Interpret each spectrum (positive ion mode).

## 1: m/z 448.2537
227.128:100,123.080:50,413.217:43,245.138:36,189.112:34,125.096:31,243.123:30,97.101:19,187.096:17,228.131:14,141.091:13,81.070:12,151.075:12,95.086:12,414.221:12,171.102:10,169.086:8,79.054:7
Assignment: Best ion formula, uncertain: C21H38NO9+. RT = 176 s.
Peak assignments: 413.217 C21H33O8+ (loss of H2O + NH3); 245.138 C12H21O5+; 243.123 C12H19O5+; 227.128 C12H19O4+; 189.112 C9H17O4+; 187.096 C9H15O4+; 171.102 C9H15O3+; 169.086 C9H13O3+; 151.075 C9H11O2+; 141.091 C8H13O2+; 125.096 C8H13O+; 123.080 C8H11O+; 97.101 C7H13+; 95.086 C7H11+; 81.070 C6H9+; 79.054 C6H7+

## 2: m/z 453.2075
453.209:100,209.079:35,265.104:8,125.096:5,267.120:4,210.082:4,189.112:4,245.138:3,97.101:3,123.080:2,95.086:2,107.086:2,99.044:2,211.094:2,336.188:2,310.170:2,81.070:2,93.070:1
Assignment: C21H34NaO9+; most likely C21H34O9 as [M+Na]+. No structure assigned. RT = 176 s.
Peak assignments: 453.209 precursor; 267.120 C12H20NaO5+ (loss of C9H14O4); 265.104 C12H18NaO5+ (loss of C9H16O4); 245.138 C12H21O5+; 211.094 C9H16NaO4+; 209.079 C9H14NaO4+; 189.112 C9H17O4+; 125.096 C8H13O+; 123.080 C8H11O+; 107.086 C8H11+; 99.044 C5H7O2+; 97.101 C7H13+; 95.086 C7H11+; 81.070 C6H9+

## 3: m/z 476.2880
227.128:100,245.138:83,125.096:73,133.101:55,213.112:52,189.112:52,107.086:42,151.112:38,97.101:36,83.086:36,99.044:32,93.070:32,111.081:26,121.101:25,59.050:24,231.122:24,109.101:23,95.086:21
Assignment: Best ion formula, uncertain: C23H42NO9+. A better scan would help confirm this. RT = 176 s.
Peak assignments: 245.138 C12H21O5+; 231.122 C11H19O5+; 227.128 C12H19O4+; 213.112 C11H17O4+; 189.112 C9H17O4+; 151.112 C10H15O+; 133.101 C10H13+; 125.096 C8H13O+; 121.101 C9H13+; 111.081 C7H11O+; 109.101 C8H13+; 107.086 C8H11+; 99.044 C5H7O2+; 97.101 C7H13+; 95.086 C7H11+; 93.070 C7H9+; 83.086 C6H11+; 59.050 C3H7O+

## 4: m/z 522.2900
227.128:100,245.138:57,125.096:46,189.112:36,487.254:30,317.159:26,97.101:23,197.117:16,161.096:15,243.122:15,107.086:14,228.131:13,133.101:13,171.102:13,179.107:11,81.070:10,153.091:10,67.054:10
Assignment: Best ion formula, uncertain: C24H44NO11+. RT = 176 s.
Peak assignments: 487.254 C24H39O10+ (loss of H2O + NH3); 317.159 C15H25O7+; 245.138 C12H21O5+; 243.122 C12H19O5+; 227.128 C12H19O4+; 197.117 C11H17O3+; 189.112 C9H17O4+; 179.107 C11H15O2+; 171.102 C9H15O3+; 161.096 C11H13O+; 153.091 C9H13O2+; 133.101 C10H13+; 125.096 C8H13O+; 107.086 C8H11+; 97.101 C7H13+; 81.070 C6H9+; 67.054 C5H7+

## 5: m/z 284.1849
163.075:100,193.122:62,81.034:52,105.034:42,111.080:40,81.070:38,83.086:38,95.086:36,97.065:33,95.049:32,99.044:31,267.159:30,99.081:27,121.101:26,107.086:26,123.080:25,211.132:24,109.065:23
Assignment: C15H26NO4+; most likely C15H22O4 as [M+NH4]+. No structure assigned. RT = 177 s.
Peak assignments: 267.159 C15H23O4+ (loss of NH3); 211.132 C12H19O3+ (loss of C3H7NO); 193.122 C12H17O2+ (loss of C3H9NO2); 123.080 C8H11O+ (loss of C7H15NO3); 121.101 C9H13+ (loss of C6H13NO4); 111.080 C7H11O+ (loss of C8H15NO3); 109.065 C7H9O+ (loss of C8H17NO3); 107.086 C8H11+ (loss of C7H15NO4); 105.034 C7H5O+ (loss of C8H21NO3); 99.081 C6H11O+ (loss of C9H15NO3); 99.044 C5H7O2+ (loss of C10H19NO2); 97.065 C6H9O+ (loss of C9H17NO3); 95.086 C7H11+ (loss of C8H15NO4); 95.049 C6H7O+ (loss of C9H19NO3); 83.086 C6H11+; 81.070 C6H9+; 81.034 C5H5O+

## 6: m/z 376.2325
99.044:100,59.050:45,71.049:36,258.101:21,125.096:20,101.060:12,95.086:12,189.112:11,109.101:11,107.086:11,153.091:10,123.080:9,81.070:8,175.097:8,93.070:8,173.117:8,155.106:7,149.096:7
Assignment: C18H34NO7+; most likely C18H30O7 as [M+NH4]+. No structure assigned. A better scan would help confirm this. RT = 177 s.
Peak assignments: 189.112 C9H17O4+ (loss of C9H17NO3); 175.097 C8H15O4+; 173.117 C9H17O3+; 155.106 C9H15O2+; 153.091 C9H13O2+; 149.096 C10H13O+; 125.096 C8H13O+; 123.080 C8H11O+; 109.101 C8H13+; 107.086 C8H11+; 101.060 C5H9O2+; 99.044 C5H7O2+; 95.086 C7H11+; 93.070 C7H9+; 81.070 C6H9+; 71.049 C4H7O+; 59.050 C3H7O+

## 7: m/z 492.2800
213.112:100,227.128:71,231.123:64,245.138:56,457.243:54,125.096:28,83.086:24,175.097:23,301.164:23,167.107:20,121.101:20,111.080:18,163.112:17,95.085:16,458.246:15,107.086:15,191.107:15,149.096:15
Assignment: Best ion formula, uncertain: C23H42NO10+. RT = 177 s.
Peak assignments: 457.243 C23H37O9+ (loss of H2O + NH3); 301.164 C15H25O6+ (loss of C8H17NO4); 245.138 C12H21O5+; 231.123 C11H19O5+; 227.128 C12H19O4+; 213.112 C11H17O4+; 191.107 C12H15O2+; 175.097 C8H15O4+; 167.107 C10H15O2+; 163.112 C11H15O+; 149.096 C10H13O+; 125.096 C8H13O+; 121.101 C9H13+; 111.080 C7H11O+; 107.086 C8H11+; 95.085 C7H11+; 83.086 C6H11+

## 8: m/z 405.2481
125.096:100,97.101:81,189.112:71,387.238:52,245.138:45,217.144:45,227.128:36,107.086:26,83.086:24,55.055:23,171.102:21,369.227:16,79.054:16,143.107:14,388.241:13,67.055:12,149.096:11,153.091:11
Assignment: Best ion formula, uncertain: C20H37O8+. RT = 177 s.
Peak assignments: 387.238 C20H35O7+ (loss of H2O); 369.227 C20H33O6+ (loss of 2 H2O); 245.138 C12H21O5+ (loss of C8H16O3); 227.128 C12H19O4+ (loss of C8H18O4); 217.144 C11H21O4+ (loss of C9H16O4); 189.112 C9H17O4+; 171.102 C9H15O3+; 153.091 C9H13O2+; 149.096 C10H13O+; 143.107 C8H15O2+; 125.096 C8H13O+; 107.086 C8H11+; 97.101 C7H13+; 83.086 C6H11+; 79.054 C6H7+; 67.055 C5H7+; 55.055 C4H7+

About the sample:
Organism: Homo sapiens
Acquired on: Q Exactive
Sample: method: C18 reverse phase, positive ESI, Q Exactive; extract: ethanol-water (9:1); material: oral cavity swab; time: day 1
